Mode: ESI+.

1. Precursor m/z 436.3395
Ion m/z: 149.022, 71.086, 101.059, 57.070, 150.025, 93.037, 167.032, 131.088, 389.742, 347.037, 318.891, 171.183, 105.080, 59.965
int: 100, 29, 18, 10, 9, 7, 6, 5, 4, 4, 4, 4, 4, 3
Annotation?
Likely Diisononyl phthalate, CC(C)CCCCCCOC(=O)c1ccccc1C(=O)OCCCCCCC(C)C or a close isomer (C26H42O4, [M+NH4]+). Class: Benzene and substituted derivatives. Confidence 0.84. Retention time: 11.6 min.
Possible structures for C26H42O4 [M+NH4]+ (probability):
  39% Diisononyl phthalate, CC(C)CCCCCCOC(=O)c1ccccc1C(=O)OCCCCCCC(C)C
  6% Bis(3,5,5-trimethylhexyl) phthalate, CC(CCOC(=O)c1ccccc1C(=O)OCCC(C)CC(C)(C)C)CC(C)(C)C
  4% Dinonyl phthalate, CCCCCCCCCOC(=O)c1ccccc1C(=O)OCCCCCCCCC
  51% something else
Assigned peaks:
  57.070 C4H9+
  71.086 C5H11+
  101.059 C5H9O2+
  149.022 C8H5O3+

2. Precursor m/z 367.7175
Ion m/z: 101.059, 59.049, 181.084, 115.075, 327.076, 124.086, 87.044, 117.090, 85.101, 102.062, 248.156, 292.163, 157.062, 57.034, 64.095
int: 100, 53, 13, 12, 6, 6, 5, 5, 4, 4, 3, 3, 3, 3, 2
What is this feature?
Small ions: 124.086 C6H10N3+, 117.090 C6H13O2+, 115.075 C6H11O2+, 101.059 C5H9O2+, 87.044 C4H7O2+, 59.049 C3H7O+. Retention time: 11.8 min.

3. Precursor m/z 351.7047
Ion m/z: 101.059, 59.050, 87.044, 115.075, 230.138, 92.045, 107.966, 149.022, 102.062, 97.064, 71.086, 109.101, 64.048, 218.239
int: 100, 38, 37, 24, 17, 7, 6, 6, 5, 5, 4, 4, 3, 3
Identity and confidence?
Small ions: 115.075 C6H11O2+, 101.059 C5H9O2+, 87.044 C4H7O2+. Retention time: 11.8 min.

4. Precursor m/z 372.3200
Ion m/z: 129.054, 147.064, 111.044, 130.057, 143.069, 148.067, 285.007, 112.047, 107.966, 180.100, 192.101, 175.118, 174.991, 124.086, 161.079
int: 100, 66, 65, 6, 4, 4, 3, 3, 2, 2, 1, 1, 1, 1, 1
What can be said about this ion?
Small ions: 129.054 C6H9O3+, 111.044 C6H7O2+. Retention time: 11.9 min.

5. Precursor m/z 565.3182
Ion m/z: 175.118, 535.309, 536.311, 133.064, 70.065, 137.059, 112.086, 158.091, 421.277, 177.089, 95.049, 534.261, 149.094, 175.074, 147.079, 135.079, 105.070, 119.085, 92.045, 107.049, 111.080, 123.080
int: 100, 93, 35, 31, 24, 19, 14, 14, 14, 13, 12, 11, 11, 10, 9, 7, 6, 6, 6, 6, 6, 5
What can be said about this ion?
Neutral losses: CH2O to 535.309. Small ions: 158.091 C6H12N3O2+, 123.080 C8H11O+, 119.085 C9H11+, 112.086 C5H10N3+, 111.080 C7H11O+, 107.049 C7H7O+, 105.070 C8H9+, 95.049 C6H7O+, 70.065 C4H8N+. Possible markers: 70.065 (proline immonium). Retention time: 11.6 min.

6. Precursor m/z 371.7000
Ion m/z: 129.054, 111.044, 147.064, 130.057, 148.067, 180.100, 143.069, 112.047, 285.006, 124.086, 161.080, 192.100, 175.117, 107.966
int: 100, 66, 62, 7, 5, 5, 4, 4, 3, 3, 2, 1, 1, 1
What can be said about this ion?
Small ions: 129.054 C6H9O3+, 111.044 C6H7O2+. Retention time: 11.9 min.

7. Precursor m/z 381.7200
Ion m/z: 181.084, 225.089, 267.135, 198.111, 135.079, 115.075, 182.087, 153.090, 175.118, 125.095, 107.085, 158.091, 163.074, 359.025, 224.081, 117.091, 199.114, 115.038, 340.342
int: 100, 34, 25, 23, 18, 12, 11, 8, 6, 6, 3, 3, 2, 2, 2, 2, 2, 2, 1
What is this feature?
Small ions: 125.095 C8H13O+, 115.075 C6H11O2+. Retention time: 11.9 min.

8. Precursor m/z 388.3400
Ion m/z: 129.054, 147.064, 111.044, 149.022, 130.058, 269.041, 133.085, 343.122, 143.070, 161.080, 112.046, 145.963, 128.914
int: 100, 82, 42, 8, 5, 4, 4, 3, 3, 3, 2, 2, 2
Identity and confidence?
[M+NH4]+ of C22H42O4, probably Di(2-ethylhexyl) adipate, CCCCC(CC)COC(=O)CCCCC(=O)OCC(CC)CCCC. Class: Fatty Acyls. Confidence 0.90. Retention time: 11.4 min.
Possible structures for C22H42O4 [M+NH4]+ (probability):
  90% Di(2-ethylhexyl) adipate, CCCCC(CC)COC(=O)CCCCC(=O)OCC(CC)CCCC
  10% something else
Assigned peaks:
  111.044 C6H7O2+
  129.054 C6H9O3+
  147.064 C6H11O4+

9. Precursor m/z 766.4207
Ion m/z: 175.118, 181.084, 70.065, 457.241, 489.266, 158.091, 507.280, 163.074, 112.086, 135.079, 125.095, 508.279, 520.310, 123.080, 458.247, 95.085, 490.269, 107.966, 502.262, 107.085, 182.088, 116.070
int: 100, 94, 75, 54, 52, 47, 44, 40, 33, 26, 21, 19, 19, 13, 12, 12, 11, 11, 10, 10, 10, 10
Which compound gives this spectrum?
Small ions: 158.091 C6H12N3O2+, 123.080 C8H11O+, 116.070 C5H10NO2+, 112.086 C5H10N3+, 107.085 C8H11+, 95.085 C7H11+, 70.065 C4H8N+. Possible markers: 70.065 (proline immonium). Retention time: 11.5 min.

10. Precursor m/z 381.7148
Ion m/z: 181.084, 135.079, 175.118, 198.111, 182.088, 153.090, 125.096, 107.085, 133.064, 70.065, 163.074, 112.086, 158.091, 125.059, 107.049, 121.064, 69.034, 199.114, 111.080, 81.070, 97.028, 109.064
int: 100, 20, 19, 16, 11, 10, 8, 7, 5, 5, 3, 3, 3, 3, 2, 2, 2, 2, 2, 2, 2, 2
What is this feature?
Small ions: 135.079 C9H11O+, 125.096 C8H13O+, 107.085 C8H11+, 70.065 C4H8N+. Retention time: 11.7 min.

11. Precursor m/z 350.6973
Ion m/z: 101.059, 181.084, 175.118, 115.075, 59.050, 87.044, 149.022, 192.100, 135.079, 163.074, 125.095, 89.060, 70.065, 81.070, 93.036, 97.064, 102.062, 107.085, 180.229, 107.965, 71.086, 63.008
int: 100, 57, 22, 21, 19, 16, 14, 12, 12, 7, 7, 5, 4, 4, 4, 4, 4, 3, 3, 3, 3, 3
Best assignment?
Small ions: 125.095 C8H13O+, 115.075 C6H11O2+, 101.059 C5H9O2+, 87.044 C4H7O2+. Retention time: 11.5 min.

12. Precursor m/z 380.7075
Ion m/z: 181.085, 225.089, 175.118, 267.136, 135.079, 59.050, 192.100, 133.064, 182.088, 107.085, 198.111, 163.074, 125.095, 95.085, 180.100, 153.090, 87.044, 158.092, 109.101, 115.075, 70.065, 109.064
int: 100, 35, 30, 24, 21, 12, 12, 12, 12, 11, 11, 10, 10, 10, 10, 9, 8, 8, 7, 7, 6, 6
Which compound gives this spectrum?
Small ions: 158.092 C6H12N3O2+, 135.079 C9H11O+, 125.095 C8H13O+, 115.075 C6H11O2+, 109.101 C8H13+, 109.064 C7H9O+, 107.085 C8H11+, 95.085 C7H11+, 87.044 C4H7O2+, 70.065 C4H8N+. Retention time: 12.0 min.

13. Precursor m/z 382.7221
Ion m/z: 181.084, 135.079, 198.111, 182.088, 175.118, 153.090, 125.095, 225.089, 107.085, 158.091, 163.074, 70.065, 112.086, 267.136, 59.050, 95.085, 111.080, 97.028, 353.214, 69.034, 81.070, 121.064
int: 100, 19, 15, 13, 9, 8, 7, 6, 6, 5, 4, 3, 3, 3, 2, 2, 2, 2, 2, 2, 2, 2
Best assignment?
Small ions: 158.091 C6H12N3O2+, 135.079 C9H11O+, 125.095 C8H13O+, 107.085 C8H11+. Retention time: 11.8 min.

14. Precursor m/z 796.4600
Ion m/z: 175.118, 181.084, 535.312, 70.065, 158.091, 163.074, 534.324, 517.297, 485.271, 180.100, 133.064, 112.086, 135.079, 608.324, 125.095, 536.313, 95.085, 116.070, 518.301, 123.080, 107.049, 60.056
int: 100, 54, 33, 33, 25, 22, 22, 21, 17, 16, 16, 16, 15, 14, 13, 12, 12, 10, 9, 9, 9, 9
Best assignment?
Small ions: 158.091 C6H12N3O2+, 135.079 C9H11O+, 125.095 C8H13O+, 123.080 C8H11O+, 116.070 C5H10NO2+, 112.086 C5H10N3+, 107.049 C7H7O+, 95.085 C7H11+, 70.065 C4H8N+. Possible markers: 70.065 (proline immonium). Retention time: 11.6 min.

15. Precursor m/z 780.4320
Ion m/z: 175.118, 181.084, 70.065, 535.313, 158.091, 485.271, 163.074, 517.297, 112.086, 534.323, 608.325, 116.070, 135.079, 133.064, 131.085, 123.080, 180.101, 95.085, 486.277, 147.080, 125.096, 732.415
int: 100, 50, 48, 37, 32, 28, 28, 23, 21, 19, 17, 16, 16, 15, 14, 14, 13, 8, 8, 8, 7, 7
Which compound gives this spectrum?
Tentatively 13-des-O-methylonnamide A, C=C1CC(OC)(C(O)C(=O)NC2OCOC3C2OC(CC(O)CCCC=CC=CC=CC(=O)NC(CCCNC(=N)N)C(=O)O)C(C)(C)C3O)OC(C)C1C or a related isomer (C38H61N5O12, [M+H]+). Class: Carboxylic acids and derivatives. Confidence 0.52. Retention time: 11.7 min.
Possible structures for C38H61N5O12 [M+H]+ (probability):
  19% pseudoonnamide A, C=C1CC(O)(C(O)C(=O)NC2OCOC3C2OC(CC(O)CCCC=CC=CC=CC(=O)NC(CCCNC(=N)N)C(=O)O)C(C)(C)C3OC)OC(C)C1C
  10% 13-des-O-methylonnamide A, C=C1CC(OC)(C(O)C(=O)NC2OCOC3C2OC(CC(O)CCCC=CC=CC=CC(=O)NC(CCCNC(=N)N)C(=O)O)C(C)(C)C3O)OC(C)C1C
  9% icadamide C, C=C1CC(OC)(C(O)C(=O)NC2OCOC3C2OC(CC(C=CCC=CC=CC(=O)NC(CCCNC(=N)N)C(=O)O)OC)C(C)(C)C3OC)OC(C)C1C
  62% something else
Assigned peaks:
  70.065 C4H8N+
  95.085 C7H11+
  112.086 C5H10N3+
  116.070 C5H10NO2+
  123.080 C8H11O+
  125.096 C8H13O+
  131.085 C10H11+
  133.064 C9H9O+
  135.079 C9H11O+
  147.080 C10H11O+
  158.091 C6H12N3O2+
  163.074 C10H11O2+
  175.118 C6H15N4O2+
  180.101 C10H14NO2+
  181.084 C10H13O3+
  485.271 C25H41O9+
  535.313 C29H45NO8+•
  608.325 C29H46N5O9+ loss of C9H16O3
  732.415 C37H58N5O10+ loss of CH4O2

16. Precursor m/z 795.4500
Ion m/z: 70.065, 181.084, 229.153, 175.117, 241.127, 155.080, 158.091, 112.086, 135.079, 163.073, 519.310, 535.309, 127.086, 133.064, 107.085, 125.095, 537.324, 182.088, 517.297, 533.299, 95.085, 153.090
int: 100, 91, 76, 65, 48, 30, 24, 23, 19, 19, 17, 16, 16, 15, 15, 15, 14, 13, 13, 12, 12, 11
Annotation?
Small ions: 158.091 C6H12N3O2+, 135.079 C9H11O+, 127.086 C6H11N2O+, 125.095 C8H13O+, 112.086 C5H10N3+, 107.085 C8H11+, 95.085 C7H11+, 70.065 C4H8N+. Possible markers: 70.065 (proline immonium). Retention time: 11.9 min.

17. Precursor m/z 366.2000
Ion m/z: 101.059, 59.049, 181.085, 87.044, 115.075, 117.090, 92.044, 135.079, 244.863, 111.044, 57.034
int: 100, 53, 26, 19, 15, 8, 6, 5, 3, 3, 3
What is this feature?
Small ions: 117.090 C6H13O2+, 115.075 C6H11O2+, 101.059 C5H9O2+, 87.044 C4H7O2+, 59.049 C3H7O+. Retention time: 11.7 min.

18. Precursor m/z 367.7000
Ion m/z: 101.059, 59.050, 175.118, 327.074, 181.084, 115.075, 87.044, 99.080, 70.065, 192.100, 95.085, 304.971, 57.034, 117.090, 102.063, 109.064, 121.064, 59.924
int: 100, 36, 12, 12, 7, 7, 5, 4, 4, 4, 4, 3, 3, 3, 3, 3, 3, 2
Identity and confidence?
Small ions: 115.075 C6H11O2+, 101.059 C5H9O2+, 87.044 C4H7O2+. Retention time: 11.5 min.

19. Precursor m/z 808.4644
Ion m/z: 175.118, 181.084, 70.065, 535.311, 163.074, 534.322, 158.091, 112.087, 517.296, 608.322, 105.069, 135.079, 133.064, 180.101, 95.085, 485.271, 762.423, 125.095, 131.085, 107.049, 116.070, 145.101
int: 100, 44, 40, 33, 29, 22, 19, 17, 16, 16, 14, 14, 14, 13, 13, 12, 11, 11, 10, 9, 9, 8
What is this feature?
Neutral losses: C2H6O to 762.423. Small ions: 158.091 C6H12N3O2+, 145.101 C11H13+, 131.085 C10H11+, 125.095 C8H13O+, 116.070 C5H10NO2+, 112.087 C5H10N3+, 107.049 C7H7O+, 105.069 C8H9+, 95.085 C7H11+, 70.065 C4H8N+. Possible markers: 70.065 (proline immonium). Retention time: 12.0 min.

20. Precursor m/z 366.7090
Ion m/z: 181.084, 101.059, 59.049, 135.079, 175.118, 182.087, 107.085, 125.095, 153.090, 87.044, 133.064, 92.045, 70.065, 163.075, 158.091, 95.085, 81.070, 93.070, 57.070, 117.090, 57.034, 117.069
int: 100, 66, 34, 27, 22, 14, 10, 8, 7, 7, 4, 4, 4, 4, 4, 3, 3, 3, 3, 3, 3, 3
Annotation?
Small ions: 135.079 C9H11O+, 107.085 C8H11+, 101.059 C5H9O2+, 87.044 C4H7O2+, 59.049 C3H7O+. Retention time: 11.6 min.

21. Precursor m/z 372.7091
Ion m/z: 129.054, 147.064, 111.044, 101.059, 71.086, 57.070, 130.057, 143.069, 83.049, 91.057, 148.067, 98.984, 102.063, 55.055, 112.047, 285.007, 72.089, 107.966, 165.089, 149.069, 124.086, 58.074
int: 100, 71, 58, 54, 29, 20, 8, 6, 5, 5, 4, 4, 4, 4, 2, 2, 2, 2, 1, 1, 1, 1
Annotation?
Small ions: 129.054 C6H9O3+, 111.044 C6H7O2+, 101.059 C5H9O2+, 83.049 C5H7O+, 71.086 C5H11+. Retention time: 11.7 min.

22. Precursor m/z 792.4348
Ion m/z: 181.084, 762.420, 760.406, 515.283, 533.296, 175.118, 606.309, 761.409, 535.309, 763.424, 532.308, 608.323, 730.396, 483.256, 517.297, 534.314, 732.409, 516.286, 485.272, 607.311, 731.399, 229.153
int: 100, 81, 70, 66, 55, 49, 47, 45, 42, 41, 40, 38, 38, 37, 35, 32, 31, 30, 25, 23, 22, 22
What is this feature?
Not annotated. Retention time: 12.0 min.

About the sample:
Source: Theonella swinhoei
Acquired on: Q Exactive
Material: whole sponge extract
Strain: yellow chemotype
Dataset: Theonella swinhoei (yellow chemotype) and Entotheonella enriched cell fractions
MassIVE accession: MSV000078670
